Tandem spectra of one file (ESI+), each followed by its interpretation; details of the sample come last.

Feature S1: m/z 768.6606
60.9544   4, 83.0851   5 <C6H11+>, 85.9481   4, 97.1012   7 <C7H13+>, 105.8507   4, 119.1403   4, 126.0549   31 <C6H8NO2+>, 152.0078   4, 157.2016   4, 215.0940   4
336.2655   4, 348.3297   13, 358.3123   7, 367.2708   4, 376.3210   100 <C24H42NO2+>, 389.8526   4, 619.1351   4
Assignment: Tentative composition C48H86N3O4+. Elutes at 23.3 min.

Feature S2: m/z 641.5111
89.0066   5, 93.9181   5, 95.0776   6, 97.0058   6, 98.0666   5, 116.0348   11 <C4H6NO3+>, 122.9806   5, 125.1622   5, 145.0608   100 <C5H9N2O3+>, 159.0770   11 <C6H11N2O3+>
214.0610   5, 266.2501   10, 296.0857   5, 312.2563   13 <C21H32N2+•>, 314.7882   5, 335.1352   6, 361.3212   5 <C23H41N2O+>, 381.2813   18, 383.7458   6, 395.2020   6
507.3541   6, 570.6467   5
Assignment: Tentative composition C36H69N2O7+. A better scan would help confirm this. Elutes at 23.4 min.

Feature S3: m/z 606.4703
89.9392   3, 207.9651   3, 334.2368   14, 348.2511   100 <C19H35NNaO3+>
Assignment: Tentative composition C34H65NNaO6+. This ion alone may not settle the call. Elutes at 23.4 min.

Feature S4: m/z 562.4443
58.0150   5, 65.9339   4, 104.1069   28 <C5H14NO+>, 132.1022   5 <C6H14NO2+>, 150.8923   5, 161.0758   5, 223.1905   5, 269.8412   5, 295.9050   6, 300.8085   6
307.2386   6, 320.2201   100 <C17H31NNaO3+>, 320.2529   5, 333.8786   5, 338.2361   14, 372.1992   6, 459.2433   6, 505.4402   6, 516.2814   6
Assignment: Ion C32H61NNaO5+, likely [M+Na]+ of C32H61NO5; structure open. Class: Carboxylic acids and derivatives. A better scan would help confirm this. Elutes at 23.5 min.
Chance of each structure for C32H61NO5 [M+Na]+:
CC(C)CCCCCCCCCCCC(=O)OC(CCCCCCCCCC(C)C)CC(=O)NCC(=O)O, p=0.30
2-(8-pentadecanoyloxypentadecanoylamino)acetic acid, CCCCCCCCCCCCCCC(=O)OC(CCCCCCC)CCCCCCC(=O)NCC(=O)O, p=0.07
CCCCCCCCCCCCC(CC(=O)NCC(=O)O)OC(=O)CCCCCCCCCCCC(C)C (in silico), p=0.04
CC(C)CCCCCCCCCCC(=O)OC(CCCCCCCCCCC(C)C)CC(=O)NCC(=O)O, p=0.03
none of these, p=0.56

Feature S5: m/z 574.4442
55.0354   5, 74.0584   6, 94.8854   5, 175.9008   6, 229.8225   6, 293.1784   5, 313.0132   6, 334.2369   100 <C20H32NO3+>, 352.2515   13
Assignment: Tentative composition C33H61NNaO5+. A better scan would help confirm this. Elutes at 23.5 min.

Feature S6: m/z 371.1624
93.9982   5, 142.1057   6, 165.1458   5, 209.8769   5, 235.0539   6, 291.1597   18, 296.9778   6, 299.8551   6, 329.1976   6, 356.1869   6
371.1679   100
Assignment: Likely siloxane background ion. A better scan would help confirm this. Elutes at 23.5 min.

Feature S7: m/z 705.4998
57.0696   3, 71.0853   14 <C5H11+>, 85.1008   10 <C6H13+>, 327.0777   100 <C18H16O4P+>, 453.2185   45 <C27H34O4P+>, 579.3784   7
Assignment: Tentative composition C45H70O4P+. Class: Organic phosphoric acids and derivatives. Elutes at 23.6 min.
Chance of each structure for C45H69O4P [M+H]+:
tris(2-nonylphenyl) phosphate, CCCCCCCCCc1ccccc1OP(=O)(Oc1ccccc1CCCCCCCCC)Oc1ccccc1CCCCCCCCC, p=0.09
tris[2-(7-methyloctyl)phenyl] phosphate, CC(C)CCCCCCc1ccccc1OP(=O)(Oc1ccccc1CCCCCCC(C)C)Oc1ccccc1CCCCCCC(C)C, p=0.07
tris(4-nonylphenyl) phosphate, CCCCCCCCCc1ccc(OP(=O)(Oc2ccc(CCCCCCCCC)cc2)Oc2ccc(CCCCCCCCC)cc2)cc1, p=0.07
CCCCCCC(C)(C)c1ccc(OP(=O)(Oc2ccc(C(C)(C)CCCCCC)cc2)Oc2ccc(C(C)(C)CCCCCC)cc2)cc1 (in silico), p=0.04
none of these, p=0.73

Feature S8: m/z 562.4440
83.9710   5, 84.0010   5, 104.1064   19 <C5H14NO+>, 115.9316   5, 125.8718   4, 130.9239   5, 132.1022   8 <C6H14NO2+>, 141.8467   6, 157.1395   5, 196.0177   5
210.2394   6, 262.2536   5 <C18H32N+>, 320.2196   31 <C17H31NNaO3+>, 334.2360   35 <C18H33NNaO3+>, 348.2513   21 <C19H35NNaO3+>, 349.4149   5, 371.9405   5, 424.8056   4, 562.4442   100 <C32H61NNaO5+ (precursor)>
Assignment: Ion C32H61NNaO5+, likely [M+Na]+ of C32H61NO5; structure open. Class: Carboxylic acids and derivatives. A better scan would help confirm this. Elutes at 23.9 min.
Chance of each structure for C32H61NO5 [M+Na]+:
2-(8-pentadecanoyloxypentadecanoylamino)acetic acid, CCCCCCCCCCCCCCC(=O)OC(CCCCCCC)CCCCCCC(=O)NCC(=O)O, p=0.11
2-(8-tetradecanoyloxyhexadecanoylamino)acetic acid, CCCCCCCCCCCCCC(=O)OC(CCCCCCCC)CCCCCCC(=O)NCC(=O)O, p=0.06
CC(C)CCCCCCCCCCCC(=O)OC(CCCCCCCCCC(C)C)CC(=O)NCC(=O)O, p=0.06
CC(C)CCCCCCCCCCCC(CC(=O)NCC(=O)O)OC(=O)CCCCCCCCCC(C)C (in silico), p=0.04
CCCCCCCCCCCCCC(=O)OC(CCCCCCCCCCCCC)CC(=O)NCC(=O)O (in silico), p=0.03
none of these, p=0.70

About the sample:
Source given for the study: environmental samples
Mass spectrometer: Q Exactive
Preparation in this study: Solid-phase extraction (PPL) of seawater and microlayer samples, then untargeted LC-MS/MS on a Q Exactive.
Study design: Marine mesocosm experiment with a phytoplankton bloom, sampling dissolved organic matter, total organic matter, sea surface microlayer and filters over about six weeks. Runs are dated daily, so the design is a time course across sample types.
Extract: solid-phase extraction (PPL)
Material: total organic matter
Setting: seaspray mesocosm
Study: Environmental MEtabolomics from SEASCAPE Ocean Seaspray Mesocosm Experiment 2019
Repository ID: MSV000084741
